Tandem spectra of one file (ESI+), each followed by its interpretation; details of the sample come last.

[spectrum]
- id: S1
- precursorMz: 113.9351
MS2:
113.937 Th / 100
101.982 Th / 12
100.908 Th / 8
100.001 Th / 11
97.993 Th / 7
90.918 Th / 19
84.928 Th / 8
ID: Likely inorganic or metal-containing ion. (p = 0.65). Elutes at 3.1 min.

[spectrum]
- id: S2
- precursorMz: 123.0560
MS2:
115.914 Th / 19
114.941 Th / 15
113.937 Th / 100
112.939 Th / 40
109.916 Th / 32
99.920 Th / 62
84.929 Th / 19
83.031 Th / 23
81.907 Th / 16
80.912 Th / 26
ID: Ion formula probably C6H7N2O+. Elutes at 3.2 min.

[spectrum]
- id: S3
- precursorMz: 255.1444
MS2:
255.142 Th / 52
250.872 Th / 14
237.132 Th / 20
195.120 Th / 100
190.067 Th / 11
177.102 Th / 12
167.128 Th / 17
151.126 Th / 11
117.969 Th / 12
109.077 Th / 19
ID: Neutral losses: H2O to 237.132. No formula scored well. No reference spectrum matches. Elutes at 4.3 min.

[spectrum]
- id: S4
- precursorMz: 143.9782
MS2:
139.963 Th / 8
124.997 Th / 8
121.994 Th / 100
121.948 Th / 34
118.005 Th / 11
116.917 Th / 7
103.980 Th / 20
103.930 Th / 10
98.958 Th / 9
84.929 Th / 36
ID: Likely inorganic or metal-containing ion. (p = 0.65). Elutes at 4.4 min.

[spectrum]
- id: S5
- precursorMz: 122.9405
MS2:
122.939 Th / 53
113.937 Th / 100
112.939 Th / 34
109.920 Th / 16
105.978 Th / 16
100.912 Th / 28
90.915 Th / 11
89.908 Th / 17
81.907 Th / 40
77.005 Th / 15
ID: Likely inorganic or metal-containing ion. (p = 0.65). Elutes at 4.5 min.

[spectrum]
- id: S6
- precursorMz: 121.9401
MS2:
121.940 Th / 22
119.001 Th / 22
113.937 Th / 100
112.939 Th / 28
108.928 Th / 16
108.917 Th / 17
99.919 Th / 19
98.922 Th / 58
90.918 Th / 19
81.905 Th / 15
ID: Likely inorganic or metal-containing ion. (p = 0.65). Elutes at 5.1 min.

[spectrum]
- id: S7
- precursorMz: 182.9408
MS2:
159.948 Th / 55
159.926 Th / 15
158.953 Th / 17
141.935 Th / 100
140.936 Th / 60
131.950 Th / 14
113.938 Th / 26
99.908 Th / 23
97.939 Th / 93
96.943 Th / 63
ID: Likely inorganic or metal-containing ion. (p = 0.65). Elutes at 6.7 min.

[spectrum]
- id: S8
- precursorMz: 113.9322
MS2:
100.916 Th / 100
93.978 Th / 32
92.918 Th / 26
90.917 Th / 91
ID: Likely inorganic or metal-containing ion. (p = 0.65). Elutes at 6.7 min.

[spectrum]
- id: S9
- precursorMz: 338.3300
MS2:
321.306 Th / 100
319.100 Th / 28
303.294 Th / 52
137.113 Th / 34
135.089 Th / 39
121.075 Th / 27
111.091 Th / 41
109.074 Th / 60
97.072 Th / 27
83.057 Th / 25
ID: No formula scored well. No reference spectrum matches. Elutes at 7.3 min.

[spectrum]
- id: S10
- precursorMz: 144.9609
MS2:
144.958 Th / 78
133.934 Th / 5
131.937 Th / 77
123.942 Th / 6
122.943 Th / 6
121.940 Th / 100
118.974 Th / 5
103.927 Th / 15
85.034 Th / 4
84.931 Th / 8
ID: Likely inorganic or metal-containing ion. (p = 0.80). Elutes at 7.4 min.

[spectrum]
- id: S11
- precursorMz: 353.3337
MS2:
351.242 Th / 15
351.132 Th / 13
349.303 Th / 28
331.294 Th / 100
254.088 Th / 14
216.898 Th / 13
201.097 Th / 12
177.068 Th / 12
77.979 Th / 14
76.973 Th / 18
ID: No formula scored well. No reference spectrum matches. Elutes at 7.5 min.

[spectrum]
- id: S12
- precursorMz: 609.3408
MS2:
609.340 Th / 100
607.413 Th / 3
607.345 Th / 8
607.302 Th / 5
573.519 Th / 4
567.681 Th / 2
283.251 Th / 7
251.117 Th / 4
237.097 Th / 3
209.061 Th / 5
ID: No formula scored well. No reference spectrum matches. Elutes at 8.7 min.

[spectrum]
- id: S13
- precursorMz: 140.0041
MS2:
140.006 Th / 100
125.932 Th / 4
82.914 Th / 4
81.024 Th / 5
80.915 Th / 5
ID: Likely inorganic or metal-containing ion. (p = 0.65). Elutes at 9.0 min.

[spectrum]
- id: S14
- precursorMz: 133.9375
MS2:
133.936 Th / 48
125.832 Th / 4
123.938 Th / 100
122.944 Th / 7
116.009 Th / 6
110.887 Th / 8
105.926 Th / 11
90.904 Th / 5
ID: Likely inorganic or metal-containing ion. (p = 0.65). Elutes at 9.1 min.

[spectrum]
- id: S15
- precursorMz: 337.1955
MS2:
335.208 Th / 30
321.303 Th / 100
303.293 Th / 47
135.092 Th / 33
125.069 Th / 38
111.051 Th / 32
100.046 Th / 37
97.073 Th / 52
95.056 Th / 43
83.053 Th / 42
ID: No formula scored well. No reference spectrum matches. Elutes at 9.1 min.

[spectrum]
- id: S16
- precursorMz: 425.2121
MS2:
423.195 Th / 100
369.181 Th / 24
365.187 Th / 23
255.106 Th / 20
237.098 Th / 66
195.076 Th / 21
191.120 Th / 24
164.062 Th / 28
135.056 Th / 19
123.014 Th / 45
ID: No formula scored well. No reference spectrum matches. Elutes at 9.4 min.

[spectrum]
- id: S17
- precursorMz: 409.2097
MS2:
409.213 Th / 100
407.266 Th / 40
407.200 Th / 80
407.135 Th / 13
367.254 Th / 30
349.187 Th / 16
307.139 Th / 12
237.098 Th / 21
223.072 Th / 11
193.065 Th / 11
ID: Neutral losses: C2H4O2 to 349.187. No formula scored well. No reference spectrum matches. Elutes at 9.5 min.

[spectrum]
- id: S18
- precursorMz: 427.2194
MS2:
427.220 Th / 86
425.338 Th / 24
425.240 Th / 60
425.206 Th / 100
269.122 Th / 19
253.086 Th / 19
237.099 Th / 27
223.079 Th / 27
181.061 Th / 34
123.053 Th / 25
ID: No formula scored well. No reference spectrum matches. Elutes at 9.5 min.

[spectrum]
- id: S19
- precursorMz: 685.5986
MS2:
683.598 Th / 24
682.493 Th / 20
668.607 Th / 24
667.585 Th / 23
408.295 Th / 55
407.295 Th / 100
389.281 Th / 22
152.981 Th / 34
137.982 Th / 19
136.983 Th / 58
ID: Neutral losses: H2O to 667.585. No formula scored well. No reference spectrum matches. Elutes at 9.8 min.

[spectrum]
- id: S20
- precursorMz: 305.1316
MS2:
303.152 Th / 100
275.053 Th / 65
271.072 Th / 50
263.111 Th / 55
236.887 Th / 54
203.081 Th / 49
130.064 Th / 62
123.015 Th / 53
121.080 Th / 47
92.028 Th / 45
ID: No formula scored well. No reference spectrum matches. Elutes at 10.3 min.

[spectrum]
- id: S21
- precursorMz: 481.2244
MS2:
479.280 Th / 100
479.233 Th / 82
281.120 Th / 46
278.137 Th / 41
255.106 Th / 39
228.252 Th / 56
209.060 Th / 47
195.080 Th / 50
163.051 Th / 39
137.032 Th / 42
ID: No formula scored well. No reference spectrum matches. Elutes at 10.3 min.

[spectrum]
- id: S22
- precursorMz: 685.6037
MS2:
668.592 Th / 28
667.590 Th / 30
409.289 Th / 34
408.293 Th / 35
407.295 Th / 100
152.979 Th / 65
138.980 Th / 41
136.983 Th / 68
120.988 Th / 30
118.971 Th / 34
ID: Neutral losses: H2O to 667.590. No formula scored well. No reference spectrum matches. Elutes at 10.3 min.

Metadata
Acquired on: maXis
Study design: Evaluation of a fecal sampling kit by LC-MS, comparing swab storage solutions of 95% versus 100% ethanol. Kit components (swabs, solutions) and solvents were run as blanks alongside human fecal swab samples.
Run type: blank
Title: 20200205 FecalKit LCMS Evaluation
